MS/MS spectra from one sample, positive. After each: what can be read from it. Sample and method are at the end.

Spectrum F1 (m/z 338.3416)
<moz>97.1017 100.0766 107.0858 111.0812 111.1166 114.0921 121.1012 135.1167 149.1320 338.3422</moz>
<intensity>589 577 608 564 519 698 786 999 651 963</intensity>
<ion>"C7H13+" "C5H10NO+" "C8H11+" "C7H11O+" "C8H15+" "C6H12NO+" "C9H13+" "C10H15+" "C11H17+ (loss of C11H27NO)" "C22H44NO+ precursor"</ion>
ID: A weak lead: FA 22:1 amide, C22H43NO, [M+H]+. (p = 0.50). Retention 494 s.

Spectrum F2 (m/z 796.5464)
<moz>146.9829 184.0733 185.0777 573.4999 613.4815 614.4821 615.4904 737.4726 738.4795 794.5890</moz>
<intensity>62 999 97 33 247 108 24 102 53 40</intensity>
<ion>"" "" "" "" "" "" "" "C39H71NaO9P+ (loss of C3H9N)" "" ""</ion>
ID: Ion formula probably C42H80NNaO9P+. (p = 0.64). Retention 485 s.

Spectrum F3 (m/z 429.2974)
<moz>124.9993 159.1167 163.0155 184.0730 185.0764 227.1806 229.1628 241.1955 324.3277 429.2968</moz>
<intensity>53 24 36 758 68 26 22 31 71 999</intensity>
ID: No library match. Ranked ion formulas (unconfirmed): C25H42NaO4+ (score 0.10, explains 51%). Retention 386 s.

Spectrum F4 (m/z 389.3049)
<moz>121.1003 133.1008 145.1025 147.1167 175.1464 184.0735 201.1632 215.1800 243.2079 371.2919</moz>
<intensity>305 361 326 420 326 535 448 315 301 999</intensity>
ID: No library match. No confident formula. Low-mass fragments fit 147.1167 C11H15+, 133.1008 C10H13+. Retention 362 s.

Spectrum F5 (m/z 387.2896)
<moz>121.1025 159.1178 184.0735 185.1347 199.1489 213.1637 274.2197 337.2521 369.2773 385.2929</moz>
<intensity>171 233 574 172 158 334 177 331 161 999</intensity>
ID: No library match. No confident formula. Retention 392 s.

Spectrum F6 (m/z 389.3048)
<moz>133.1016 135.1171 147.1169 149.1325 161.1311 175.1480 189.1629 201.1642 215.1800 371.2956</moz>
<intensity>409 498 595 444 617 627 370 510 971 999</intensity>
<ion>"C10H13+" "C10H15+" "C11H15+" "C11H17+" "" "C13H19+" "C14H21+" "C15H21+ (loss of C10H20O3)" "C16H23+ (loss of C9H18O3)" ""</ion>
ID: Ion formula C25H41O3+; adduct and structure open. Likely class: Steroids and steroid derivatives. (p = 1.00). Retention 382 s.
Possible structures for C25H42O4 [M+H-H2O]+ (probability): Methyl Deoxycholate, COC(=O)CCC(C)C1CCC2C3CCC4CC(O)CCC4(C)C3CC(O)C12C 0.23 | COC1CCC2(C)C(CCC3C2CC(O)C2(C)C(C(C)CCC(=O)O)CCC32)C1 0.03 | none of these 0.74

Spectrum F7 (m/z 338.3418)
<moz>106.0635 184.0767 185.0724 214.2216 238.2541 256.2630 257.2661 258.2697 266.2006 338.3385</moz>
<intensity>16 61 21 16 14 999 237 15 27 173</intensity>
<ion>"" "" "" "" "" "C16H34NO+ (loss of C6H10)" "" "" "" "C22H44NO+ precursor"</ion>
ID: Tentatively N-cyclohexylhexadecanamide, CCCCCCCCCCCCCCCC(=O)NC1CCCCC1 or a related isomer (C22H43NO, [M+H]+). A better scan would help confirm this. (p = 0.67). Retention 483 s.
Possible structures for C22H43NO [M+H]+ (probability): N-cyclohexylhexadecanamide, CCCCCCCCCCCCCCCC(=O)NC1CCCCC1 0.67 | none of these 0.33

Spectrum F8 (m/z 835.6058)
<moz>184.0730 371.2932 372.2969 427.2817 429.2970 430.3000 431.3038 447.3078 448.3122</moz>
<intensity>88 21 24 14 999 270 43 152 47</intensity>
<ion>"" "" "" "" "C25H42NaO4+" "" "" "C25H44NaO5+" ""</ion>
ID: Ion formula probably C50H84NaO8+. (p = 0.69). Retention 385 s.

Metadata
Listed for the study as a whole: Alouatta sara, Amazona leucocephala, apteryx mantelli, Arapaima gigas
MS platform: maXis
Material: gall bladder
Extract: methanol (100%)
Order: primates
Method: positive ESI, C18, maXis qTOF
Dataset: BileAcid - AnimalExtracts 88 positive
Accession: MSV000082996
